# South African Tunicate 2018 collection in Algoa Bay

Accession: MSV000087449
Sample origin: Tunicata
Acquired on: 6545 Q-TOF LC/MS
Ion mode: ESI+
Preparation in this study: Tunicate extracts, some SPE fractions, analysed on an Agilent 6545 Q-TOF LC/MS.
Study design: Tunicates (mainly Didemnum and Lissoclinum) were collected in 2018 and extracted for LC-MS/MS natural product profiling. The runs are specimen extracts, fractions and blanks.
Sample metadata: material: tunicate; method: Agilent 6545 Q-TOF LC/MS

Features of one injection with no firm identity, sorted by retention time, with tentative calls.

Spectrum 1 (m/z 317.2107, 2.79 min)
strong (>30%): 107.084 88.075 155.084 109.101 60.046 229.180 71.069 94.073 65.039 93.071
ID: Ion formula C20H29O3+; adduct and structure open.

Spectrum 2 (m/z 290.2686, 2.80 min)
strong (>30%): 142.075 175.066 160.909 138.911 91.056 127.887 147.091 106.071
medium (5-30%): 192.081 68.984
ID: Ion formula C16H36NO3+; adduct and structure open. A better scan would help confirm this. Much of the strong signal is not assigned to this ion.

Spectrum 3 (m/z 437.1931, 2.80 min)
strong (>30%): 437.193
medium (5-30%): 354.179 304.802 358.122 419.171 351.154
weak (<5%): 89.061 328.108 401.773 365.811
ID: Ion formula probably C24H30NaO6+. A better scan would help confirm this.

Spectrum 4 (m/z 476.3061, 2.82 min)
strong (>30%): 89.060 [C4H9O2+ (piece *CCOCCO)]
medium (5-30%): 402.051 109.099 271.138 [C10H23O8+] 334.097
ID: Likely decaethylene glycol, OCCOCCOCCOCCOCCOCCOCCOCCOCCOCCO (C20H42O11, [M+NH4]+).
Structure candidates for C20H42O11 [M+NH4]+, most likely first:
- decaethylene glycol, OCCOCCOCCOCCOCCOCCOCCOCCOCCOCCO 77%
- other 23%

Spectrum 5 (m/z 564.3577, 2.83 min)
strong (>30%): 89.059 [C4H9O2+ (piece *CCOCCO)] 73.029 [C3H5O2+] 376.200 59.049 [C3H7O+]
medium (5-30%): 352.962 487.208 292.265 410.865 102.056 532.959
ID: Likely dodecaethylene glycol, OCCOCCOCCOCCOCCOCCOCCOCCOCCOCCOCCOCCO (C24H50O13, [M+NH4]+).
Structure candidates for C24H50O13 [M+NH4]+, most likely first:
- dodecaethylene glycol, OCCOCCOCCOCCOCCOCCOCCOCCOCCOCCOCCOCCO 70%
- other 30%

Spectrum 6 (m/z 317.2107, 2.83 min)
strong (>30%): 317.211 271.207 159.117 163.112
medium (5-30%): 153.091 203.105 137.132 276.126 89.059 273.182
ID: C20H29O3+; most likely C20H28O3 as [M+H]+. No structure assigned.

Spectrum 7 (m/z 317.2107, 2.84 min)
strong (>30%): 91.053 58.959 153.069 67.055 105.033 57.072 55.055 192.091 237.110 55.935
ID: Ion formula C20H29O3+; adduct and structure open. Much of the strong signal is not assigned to this ion.

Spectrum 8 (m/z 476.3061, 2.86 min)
strong (>30%): 89.060 [C4H9O2+] 90.063
medium (5-30%): 97.100 [C7H13+] 342.745
weak (<5%): 177.935
ID: [M+NH4]+ of C20H42O11; best candidate, uncertain: decaethylene glycol, OCCOCCOCCOCCOCCOCCOCCOCCOCCOCCO. Likely class: Organooxygen compounds.
Structure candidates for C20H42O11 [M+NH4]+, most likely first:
- decaethylene glycol, OCCOCCOCCOCCOCCOCCOCCOCCOCCOCCO 65%
- other 35%

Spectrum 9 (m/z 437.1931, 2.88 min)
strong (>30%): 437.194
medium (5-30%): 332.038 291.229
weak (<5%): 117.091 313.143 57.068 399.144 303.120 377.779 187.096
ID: Ion formula probably C24H30NaO6+. A better scan would help confirm this.

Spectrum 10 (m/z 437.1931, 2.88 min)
strong (>30%): 57.069 [C4H9+] 321.148 [C21H21O3+] 205.071 [C8H13O6+]
medium (5-30%): 218.110 248.114 131.034 [C5H7O4+] 210.133 243.871 342.115 275.810
ID: Ion formula probably C24H30NaO6+. A better scan would help confirm this.

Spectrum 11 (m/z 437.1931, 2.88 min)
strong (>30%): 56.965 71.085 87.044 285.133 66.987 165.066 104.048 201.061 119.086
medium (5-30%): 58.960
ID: Ion formula probably C24H30NaO6+. A better scan would help confirm this.

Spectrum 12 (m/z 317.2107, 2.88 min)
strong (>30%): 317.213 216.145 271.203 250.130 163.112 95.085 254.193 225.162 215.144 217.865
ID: C20H29O3+; most likely C20H28O3 as [M+H]+. No structure assigned.

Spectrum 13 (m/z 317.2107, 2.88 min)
strong (>30%): 123.116 [C9H15+] 95.086 [C7H11+] 117.071 71.085 [C5H11+] 155.085 [C12H11+] 169.100 55.019 79.054 [C6H7+] 133.100 [C10H13+] 175.111 [C12H15O+]
ID: C20H29O3+; most likely C20H28O3 as [M+H]+. No structure assigned.
Structure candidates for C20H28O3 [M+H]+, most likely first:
- Gestronol, CC(=O)C1(O)CCC2C3CCC4=CC(=O)CCC4C3CCC21C 46%
- CC1CC2=CC(=O)CCC2C2CCC3(C)C(CCC3(O)C=O)C12 5%
- other 49%

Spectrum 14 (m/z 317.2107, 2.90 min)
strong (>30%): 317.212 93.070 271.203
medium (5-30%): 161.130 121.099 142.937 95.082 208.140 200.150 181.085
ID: Ion formula C20H29O3+; adduct and structure open.

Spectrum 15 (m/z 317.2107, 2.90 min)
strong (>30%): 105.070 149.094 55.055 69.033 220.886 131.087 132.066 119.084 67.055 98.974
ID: Ion formula C20H29O3+; adduct and structure open.

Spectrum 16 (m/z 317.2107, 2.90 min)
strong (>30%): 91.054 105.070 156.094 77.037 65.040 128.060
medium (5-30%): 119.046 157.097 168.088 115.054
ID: C20H29O3+; most likely C20H28O3 as [M+H]+. No structure assigned.

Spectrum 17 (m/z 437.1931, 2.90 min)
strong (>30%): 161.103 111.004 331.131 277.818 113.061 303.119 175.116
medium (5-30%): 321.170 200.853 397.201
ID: Ion formula probably C24H30NaO6+. A better scan would help confirm this.

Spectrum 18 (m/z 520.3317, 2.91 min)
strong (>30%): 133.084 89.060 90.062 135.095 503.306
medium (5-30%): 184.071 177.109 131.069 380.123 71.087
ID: Ion formula probably C22H50NO12+. A better scan would help confirm this. Much of the strong signal is not assigned to this ion.

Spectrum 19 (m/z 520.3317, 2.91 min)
strong (>30%): 89.060 [C4H9O2+ (piece *CCOCCO)]
medium (5-30%): 63.993 101.060 [C5H9O2+] 87.044 [C4H7O2+] 443.187 371.161 205.081 184.076 [C12H10NO+] 209.162
weak (<5%): 185.077
ID: Likely undecaethylene glycol, OCCOCCOCCOCCOCCOCCOCCOCCOCCOCCOCCO (C22H46O12, [M+NH4]+).
Structure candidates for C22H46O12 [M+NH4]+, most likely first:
- undecaethylene glycol, OCCOCCOCCOCCOCCOCCOCCOCCOCCOCCOCCO 83%
- other 17%

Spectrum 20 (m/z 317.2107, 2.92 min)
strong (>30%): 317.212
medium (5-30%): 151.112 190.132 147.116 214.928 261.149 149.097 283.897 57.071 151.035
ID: Ion formula C20H29O3+; adduct and structure open.

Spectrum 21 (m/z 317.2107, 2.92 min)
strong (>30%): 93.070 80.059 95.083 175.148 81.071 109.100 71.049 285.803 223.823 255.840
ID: Ion formula C20H29O3+; adduct and structure open. Much of the strong signal is not assigned to this ion.

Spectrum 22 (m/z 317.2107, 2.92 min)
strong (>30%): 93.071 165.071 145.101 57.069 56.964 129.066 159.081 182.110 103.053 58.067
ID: Ion formula probably C20H29O3+.

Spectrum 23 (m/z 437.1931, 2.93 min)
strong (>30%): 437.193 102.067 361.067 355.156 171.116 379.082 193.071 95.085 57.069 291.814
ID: Ion formula probably C24H30NaO6+. A better scan would help confirm this.

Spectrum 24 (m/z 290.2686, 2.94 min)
strong (>30%): 88.075 [C4H10NO+] 57.070 [C4H9+]
medium (5-30%): 56.050 [C3H6N+] 90.078 96.089 93.069 55.055 [C4H7+] 60.045 [C2H6NO+] 111.044 204.812
ID: Ion formula probably C16H36NO3+.
Structure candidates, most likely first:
- hydroxyhexadecanoate, CCCCCCCCCCCCCCC(O)C(=O)O as [M+NH4]+ 27%
- 3-[2-hydroxydodecyl(methyl)amino]propane-1,2-diol, CCCCCCCCCCC(O)CN(C)CC(O)CO as [M+H]+ 3%
- other 70%

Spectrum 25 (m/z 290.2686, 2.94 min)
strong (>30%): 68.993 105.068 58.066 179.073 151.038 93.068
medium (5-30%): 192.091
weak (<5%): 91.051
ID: Ion formula probably C16H36NO3+. A better scan would help confirm this. Much of the strong signal is not assigned to this ion.

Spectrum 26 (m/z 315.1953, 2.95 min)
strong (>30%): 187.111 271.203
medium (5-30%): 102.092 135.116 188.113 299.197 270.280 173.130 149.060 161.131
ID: C20H27O3+; most likely C20H26O3 as [M+H]+. No structure assigned.

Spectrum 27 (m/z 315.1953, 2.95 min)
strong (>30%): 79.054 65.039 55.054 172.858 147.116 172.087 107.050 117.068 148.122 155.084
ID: Ion formula C20H27O3+; adduct and structure open.

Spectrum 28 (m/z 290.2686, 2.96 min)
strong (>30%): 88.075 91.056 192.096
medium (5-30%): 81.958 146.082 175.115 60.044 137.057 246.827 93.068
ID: C16H36NO3+; most likely C16H35NO3 as [M+H]+. No structure assigned.

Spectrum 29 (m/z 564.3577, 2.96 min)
strong (>30%): 89.059 [C4H9O2+ (piece *CCOCCO)] 87.044 [C4H7O2+] 133.086 [C6H13O3+ (piece *CCOCCOCCO)] 177.112 [C8H17O4+ (piece *CCOCCOCCOCCO)]
medium (5-30%): 73.027 [C3H5O2+] 564.359 [C24H54NO13+ precursor] 521.042 547.327 417.717 549.263
ID: Likely dodecaethylene glycol, OCCOCCOCCOCCOCCOCCOCCOCCOCCOCCOCCOCCO (C24H50O13, [M+NH4]+). A better scan would help confirm this.
Structure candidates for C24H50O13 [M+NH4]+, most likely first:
- dodecaethylene glycol, OCCOCCOCCOCCOCCOCCOCCOCCOCCOCCOCCOCCO 78%
- other 22%

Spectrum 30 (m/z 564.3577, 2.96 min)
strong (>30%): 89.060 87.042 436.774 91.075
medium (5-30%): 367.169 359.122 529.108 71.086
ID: Likely dodecaethylene glycol, OCCOCCOCCOCCOCCOCCOCCOCCOCCOCCOCCOCCO (C24H50O13, [M+NH4]+).

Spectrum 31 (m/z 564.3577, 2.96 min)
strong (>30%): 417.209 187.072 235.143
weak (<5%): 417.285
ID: Ion formula probably C24H54NO13+. A better scan would help confirm this. Much of the strong signal is not assigned to this ion.

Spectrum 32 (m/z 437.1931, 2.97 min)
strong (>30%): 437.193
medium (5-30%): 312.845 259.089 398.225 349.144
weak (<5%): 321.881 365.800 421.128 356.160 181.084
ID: Ion formula probably C24H30NaO6+. A better scan would help confirm this.

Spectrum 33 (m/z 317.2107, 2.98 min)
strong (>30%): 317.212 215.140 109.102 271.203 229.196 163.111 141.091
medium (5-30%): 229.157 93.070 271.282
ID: C20H29O3+; most likely C20H28O3 as [M+H]+. No structure assigned.

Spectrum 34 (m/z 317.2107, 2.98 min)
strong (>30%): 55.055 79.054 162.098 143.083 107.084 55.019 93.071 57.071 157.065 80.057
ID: Ion formula C20H29O3+; adduct and structure open.
